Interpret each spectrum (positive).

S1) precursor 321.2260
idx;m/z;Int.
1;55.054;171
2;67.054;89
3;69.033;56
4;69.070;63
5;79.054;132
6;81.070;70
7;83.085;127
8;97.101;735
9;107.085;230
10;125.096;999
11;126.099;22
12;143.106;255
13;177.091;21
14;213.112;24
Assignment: Tentative formulas, best first: C16H33O6+ (93% of fragment height). The first would be C16H32O6 as [M+H]+. Under C16H33O6+: main product ions: 143.106 C8H15O2+, 125.096 C8H13O+, 107.085 C8H11+, 97.101 C7H13+, 83.085 C6H11+, 81.070 C6H9+, 79.054 C6H7+, 69.070 C5H9+, 69.033 C4H5O+, 67.054 C5H7+, 55.054 C4H7+. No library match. It comes off at 8.4 min.

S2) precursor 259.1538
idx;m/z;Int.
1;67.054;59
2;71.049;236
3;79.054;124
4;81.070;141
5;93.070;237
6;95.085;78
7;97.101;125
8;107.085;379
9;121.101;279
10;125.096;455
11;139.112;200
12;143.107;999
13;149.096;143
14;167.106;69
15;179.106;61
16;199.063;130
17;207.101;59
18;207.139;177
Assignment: Best ion formula, uncertain: C13H23O5+. (p = 0.76). It comes off at 8.4 min.
Peaks:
m/z 207.101 C12H15O3+ (loss of CH8O2)
m/z 179.106 C11H15O2+ (loss of C2H8O3)
m/z 167.106 C10H15O2+ (loss of C3H8O3)
m/z 149.096 C10H13O+ (loss of C3H10O4)
m/z 143.107 C8H15O2+ (loss of C5H8O3)
m/z 139.112 C9H15O+ (loss of C4H8O4)
m/z 125.096 C8H13O+ (loss of C5H10O4)
m/z 121.101 C9H13+ (loss of C4H10O5)
m/z 107.085 C8H11+ (loss of C5H12O5)
m/z 97.101 C7H13+ (loss of C6H10O5)
m/z 95.085 C7H11+ (loss of C6H12O5)
m/z 93.070 C7H9+ (loss of C6H14O5)
m/z 81.070 C6H9+ (loss of C7H14O5)
m/z 79.054 C6H7+ (loss of C7H16O5)
m/z 71.049 C4H7O+ (loss of C9H16O4)
m/z 67.054 C5H7+ (loss of C8H16O5)

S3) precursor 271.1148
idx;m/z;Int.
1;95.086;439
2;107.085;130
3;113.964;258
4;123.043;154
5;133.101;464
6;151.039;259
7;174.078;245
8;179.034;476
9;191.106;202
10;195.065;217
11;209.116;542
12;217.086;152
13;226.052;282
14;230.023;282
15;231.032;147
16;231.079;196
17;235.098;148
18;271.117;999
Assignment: By mass alone: 133.101 C10H13+, 107.085 C8H11+, 95.086 C7H11+. No formula scored well. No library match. It comes off at 8.4 min.

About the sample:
Listed for the study as a whole: Bacteria, Fungi
Mass spectrometer: Q Exactive Plus
Study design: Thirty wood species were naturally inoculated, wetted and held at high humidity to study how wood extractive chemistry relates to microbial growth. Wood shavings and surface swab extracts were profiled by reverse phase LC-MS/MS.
Extract: 50% methanol soak
Method: reverse phase LC-MS/MS, Q Exactive Plus
Material: wood shavings extract
Study: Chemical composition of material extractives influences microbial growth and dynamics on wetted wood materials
Keywords: metabolomics, built environment, wood
